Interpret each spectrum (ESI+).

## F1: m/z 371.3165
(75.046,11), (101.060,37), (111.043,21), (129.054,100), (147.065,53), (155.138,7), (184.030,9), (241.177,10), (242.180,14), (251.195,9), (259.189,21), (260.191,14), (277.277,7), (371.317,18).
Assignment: The ion is C22H43O4+. This scan alone may not settle the call. Estimated probability 0.97. Elutes at 8.2 min.
Annotated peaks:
371.317: C22H43O4+ precursor
259.189: C14H27O4+
147.065: C6H11O4+
129.054: C6H9O3+
111.043: C6H7O2+
101.060: C5H9O2+

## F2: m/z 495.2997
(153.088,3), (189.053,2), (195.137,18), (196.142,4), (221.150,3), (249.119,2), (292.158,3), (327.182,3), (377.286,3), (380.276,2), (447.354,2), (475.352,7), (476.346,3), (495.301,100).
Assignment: Ion formula probably C31H40N2NaO2+. This ion alone may not settle the call. Estimated probability 0.73. Elutes at 8.2 min.
Annotated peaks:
495.301: C31H40N2NaO2+ precursor
377.286: C27H37O+
327.182: C21H24N2Na+
292.158: C19H20N2O+•
221.150: C12H22NaO2+
195.137: C12H19O2+
189.053: C12H8NNa+•
153.088: C7H14NaO2+

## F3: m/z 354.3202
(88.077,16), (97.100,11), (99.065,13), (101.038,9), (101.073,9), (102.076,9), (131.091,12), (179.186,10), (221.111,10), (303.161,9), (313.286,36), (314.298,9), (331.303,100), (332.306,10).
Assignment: No confident formula. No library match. Elutes at 8.2 min.

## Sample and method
Sample origin: Homo sapiens
Acquired on: maXis
Preparation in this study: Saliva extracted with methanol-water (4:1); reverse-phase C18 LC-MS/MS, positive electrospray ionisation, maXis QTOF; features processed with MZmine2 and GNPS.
Dentition stage: Primary
Extract: methanol-water (4:1)
Method: C18 reverse phase, ESI positive, maXis
Material: saliva
Clinical group: severe dental caries
Data set: Children Saliva
